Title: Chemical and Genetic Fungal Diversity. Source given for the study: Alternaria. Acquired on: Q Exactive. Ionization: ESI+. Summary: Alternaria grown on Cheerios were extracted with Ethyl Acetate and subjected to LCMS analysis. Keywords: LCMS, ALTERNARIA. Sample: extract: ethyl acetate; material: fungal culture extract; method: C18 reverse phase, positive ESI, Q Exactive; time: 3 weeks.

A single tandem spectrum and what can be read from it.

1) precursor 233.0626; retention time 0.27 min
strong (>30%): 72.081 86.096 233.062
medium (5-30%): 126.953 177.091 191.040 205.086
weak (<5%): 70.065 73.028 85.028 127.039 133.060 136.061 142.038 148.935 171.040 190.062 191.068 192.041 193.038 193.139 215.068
By mass alone: 73.028 C3H5O2+, 70.065 C4H8N+.
